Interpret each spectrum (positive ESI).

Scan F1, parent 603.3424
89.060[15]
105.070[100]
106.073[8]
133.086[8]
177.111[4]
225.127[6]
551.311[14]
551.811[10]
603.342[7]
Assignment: Fragments with one fitting formula: 105.070 C8H9+, 89.060 C4H9O2+. Formula: undetermined. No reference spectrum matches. RT 12.2 min.

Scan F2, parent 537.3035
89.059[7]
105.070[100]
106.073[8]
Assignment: Fragments with one fitting formula: 105.070 C8H9+, 89.059 C4H9O2+. Formula: undetermined. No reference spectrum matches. RT 12.2 min.

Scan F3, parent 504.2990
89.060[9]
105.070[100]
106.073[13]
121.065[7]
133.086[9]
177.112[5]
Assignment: Fragments with one fitting formula: 105.070 C8H9+, 89.060 C4H9O2+. Formula: undetermined. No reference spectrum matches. RT 12.2 min.

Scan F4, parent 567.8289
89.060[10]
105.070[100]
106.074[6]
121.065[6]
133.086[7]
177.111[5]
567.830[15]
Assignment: Fragments with one fitting formula: 105.070 C8H9+, 89.060 C4H9O2+. Formula: undetermined. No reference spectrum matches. RT 12.2 min.

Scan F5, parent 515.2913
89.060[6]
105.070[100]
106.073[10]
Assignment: Fragments with one fitting formula: 105.070 C8H9+, 89.060 C4H9O2+. Formula: undetermined. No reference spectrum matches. RT 12.2 min.

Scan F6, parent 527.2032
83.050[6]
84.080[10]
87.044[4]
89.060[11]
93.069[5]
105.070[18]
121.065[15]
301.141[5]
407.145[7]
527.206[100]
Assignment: Fragments with one fitting formula: 105.070 C8H9+, 89.060 C4H9O2+, 87.044 C4H7O2+, 84.080 C5H10N+. Formula: undetermined. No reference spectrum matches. RT 12.8 min.

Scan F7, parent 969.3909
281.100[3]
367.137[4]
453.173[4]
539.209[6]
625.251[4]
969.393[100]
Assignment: Ion formula probably C44H66NaO22+. (p = 0.62). RT 13.3 min.
Structure candidates for C44H66O22 [M+Na]+, most likely first: CC1CC(=O)OC(C)CC(=O)OC(C)CC(=O)OC(C)CC(=O)OC(C)CC(=O)OC(C)CC(=O)OC(C)CC(=O)OC(C)CC(=O)OC(C)CC(=O)OC(C)CC(=O)OC(C)CC(=O)O1 (in silico): 17%; not listed: 83%

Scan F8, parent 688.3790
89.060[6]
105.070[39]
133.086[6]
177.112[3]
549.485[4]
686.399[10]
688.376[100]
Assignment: Fragments with one fitting formula: 105.070 C8H9+, 89.060 C4H9O2+. Formula: undetermined. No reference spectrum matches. RT 13.5 min.

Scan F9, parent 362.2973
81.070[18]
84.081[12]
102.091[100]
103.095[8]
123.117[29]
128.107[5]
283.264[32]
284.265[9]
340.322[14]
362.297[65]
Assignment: Fragments with one fitting formula: 123.117 C9H15+, 84.081 C5H10N+, 81.070 C6H9+. Formula: undetermined. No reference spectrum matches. RT 14.5 min.

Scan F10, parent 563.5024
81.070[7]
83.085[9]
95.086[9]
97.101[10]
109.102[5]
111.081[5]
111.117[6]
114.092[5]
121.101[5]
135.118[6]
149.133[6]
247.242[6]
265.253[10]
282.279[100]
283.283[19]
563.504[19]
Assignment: Fragments with one fitting formula: 149.133 C11H17+, 135.118 C10H15+, 111.117 C8H15+, 97.101 C7H13+, 95.086 C7H11+, 83.085 C6H11+, 81.070 C6H9+. Formula: undetermined. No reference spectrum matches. RT 14.7 min.

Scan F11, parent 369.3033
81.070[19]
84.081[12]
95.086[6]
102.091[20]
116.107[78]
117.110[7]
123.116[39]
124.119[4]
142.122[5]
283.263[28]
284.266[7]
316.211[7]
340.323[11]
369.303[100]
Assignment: Fragments with one fitting formula: 95.086 C7H11+, 84.081 C5H10N+, 81.070 C6H9+. Formula: undetermined. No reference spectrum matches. RT 15.1 min.

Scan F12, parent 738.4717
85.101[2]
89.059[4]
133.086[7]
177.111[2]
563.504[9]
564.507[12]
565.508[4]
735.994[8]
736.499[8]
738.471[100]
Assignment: Fragments with one fitting formula: 89.059 C4H9O2+, 85.101 C6H13+. Formula: undetermined. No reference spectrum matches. RT 15.1 min.

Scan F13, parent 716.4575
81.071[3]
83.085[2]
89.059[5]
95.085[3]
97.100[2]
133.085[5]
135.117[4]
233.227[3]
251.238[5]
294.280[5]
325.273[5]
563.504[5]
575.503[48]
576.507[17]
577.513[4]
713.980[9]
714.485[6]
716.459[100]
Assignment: Fragments with one fitting formula: 135.117 C10H15+, 95.085 C7H11+, 89.059 C4H9O2+, 83.085 C6H11+, 81.071 C6H9+. Formula: undetermined. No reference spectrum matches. RT 15.2 min.

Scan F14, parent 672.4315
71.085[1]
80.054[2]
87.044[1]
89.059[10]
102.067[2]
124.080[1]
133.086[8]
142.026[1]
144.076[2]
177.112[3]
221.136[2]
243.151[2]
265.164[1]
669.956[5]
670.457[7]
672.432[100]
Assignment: Fragments with one fitting formula: 89.059 C4H9O2+, 87.044 C4H7O2+, 71.085 C5H11+. Formula: undetermined. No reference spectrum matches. RT 15.3 min.

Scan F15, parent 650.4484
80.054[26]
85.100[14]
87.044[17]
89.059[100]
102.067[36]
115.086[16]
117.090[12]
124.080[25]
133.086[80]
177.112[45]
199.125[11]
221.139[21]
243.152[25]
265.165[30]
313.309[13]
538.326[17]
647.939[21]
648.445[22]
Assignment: Fragments with one fitting formula: 115.086 C5H11N2O+, 89.059 C4H9O2+, 87.044 C4H7O2+, 85.100 C6H13+. Formula: undetermined. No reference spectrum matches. RT 15.3 min.

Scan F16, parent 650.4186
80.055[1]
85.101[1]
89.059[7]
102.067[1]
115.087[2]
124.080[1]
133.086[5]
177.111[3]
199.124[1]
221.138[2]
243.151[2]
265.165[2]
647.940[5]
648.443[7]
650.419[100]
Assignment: Fragments with one fitting formula: 115.087 C5H11N2O+, 89.059 C4H9O2+, 85.101 C6H13+. Formula: undetermined. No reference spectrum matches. RT 15.3 min.

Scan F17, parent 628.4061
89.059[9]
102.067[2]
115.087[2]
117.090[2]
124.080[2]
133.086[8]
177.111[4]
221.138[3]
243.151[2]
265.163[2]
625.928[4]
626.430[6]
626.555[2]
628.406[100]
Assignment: Fragments with one fitting formula: 115.087 C5H11N2O+, 89.059 C4H9O2+. Formula: undetermined. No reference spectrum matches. RT 15.4 min.

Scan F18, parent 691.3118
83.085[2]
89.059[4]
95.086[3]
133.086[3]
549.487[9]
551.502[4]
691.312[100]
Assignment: Ion formula probably C34H54NaO9P2+. This ion alone may not settle the call. RT 15.4 min.

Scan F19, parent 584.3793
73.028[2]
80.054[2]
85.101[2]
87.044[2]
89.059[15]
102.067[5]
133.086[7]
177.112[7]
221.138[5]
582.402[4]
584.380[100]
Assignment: Fragments with one fitting formula: 89.059 C4H9O2+, 87.044 C4H7O2+, 85.101 C6H13+, 73.028 C3H5O2+. Ranked ion formulas (unconfirmed): C31H54NO9+ 0.24. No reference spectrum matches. RT 15.5 min.

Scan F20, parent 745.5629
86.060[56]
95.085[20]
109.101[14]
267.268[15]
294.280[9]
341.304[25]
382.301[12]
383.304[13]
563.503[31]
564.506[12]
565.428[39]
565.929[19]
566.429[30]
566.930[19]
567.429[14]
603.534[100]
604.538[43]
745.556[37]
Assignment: Fragments with one fitting formula: 95.085 C7H11+, 86.060 C4H8NO+. Formula: undetermined. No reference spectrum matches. RT 16.3 min.

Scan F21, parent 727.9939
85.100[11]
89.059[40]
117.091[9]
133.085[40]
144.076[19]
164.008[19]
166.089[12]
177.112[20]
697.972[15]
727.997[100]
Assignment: Fragments with one fitting formula: 89.059 C4H9O2+, 85.100 C6H13+. Formula: undetermined. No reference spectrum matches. RT 16.6 min.

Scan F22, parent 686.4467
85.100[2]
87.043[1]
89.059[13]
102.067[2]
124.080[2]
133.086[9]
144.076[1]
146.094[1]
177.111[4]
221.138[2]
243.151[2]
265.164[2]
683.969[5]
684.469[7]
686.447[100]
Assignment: Ion formula probably C36H64NO11+. This spectrum alone may not be enough to confirm it. (p = 0.70). RT 16.7 min.
Peak formulas, by exact mass: 686.447 = C36H64NO11+ precursor; 265.164 = C12H25O6+; 221.138 = C10H21O5+; 177.111 = C8H17O4+; 133.086 = C6H13O3+; 89.059 = C4H9O2+; 87.043 = C4H7O2+; 85.100 = C6H13+

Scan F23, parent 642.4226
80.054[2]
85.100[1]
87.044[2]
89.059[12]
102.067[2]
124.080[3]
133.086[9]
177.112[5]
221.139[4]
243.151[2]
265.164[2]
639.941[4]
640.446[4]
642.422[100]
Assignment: Fragments with one fitting formula: 89.059 C4H9O2+, 87.044 C4H7O2+, 85.100 C6H13+. Formula: undetermined. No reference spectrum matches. RT 16.8 min.

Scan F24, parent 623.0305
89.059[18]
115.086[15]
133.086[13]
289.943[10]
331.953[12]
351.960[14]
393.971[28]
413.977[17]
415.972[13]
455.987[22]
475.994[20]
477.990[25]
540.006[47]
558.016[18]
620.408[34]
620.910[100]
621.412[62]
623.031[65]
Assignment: Fragments with one fitting formula: 115.086 C5H11N2O+, 89.059 C4H9O2+. Formula: undetermined. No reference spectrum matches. RT 16.8 min.

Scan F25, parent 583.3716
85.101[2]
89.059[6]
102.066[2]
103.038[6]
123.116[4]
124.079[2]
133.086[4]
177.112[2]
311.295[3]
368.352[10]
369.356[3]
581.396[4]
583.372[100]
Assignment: Fragments with one fitting formula: 123.116 C9H15+, 103.038 C4H7O3+, 89.059 C4H9O2+, 85.101 C6H13+. Formula: undetermined. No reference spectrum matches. RT 16.9 min.

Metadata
Organism or sample type: Burkholderia cenocepacia
Acquired on: impact II
Medium: M9 minimal medium
Strain: J2315
Method: positive mode, impact II
Extract: ethyl acetate
Genotype: wild type
Data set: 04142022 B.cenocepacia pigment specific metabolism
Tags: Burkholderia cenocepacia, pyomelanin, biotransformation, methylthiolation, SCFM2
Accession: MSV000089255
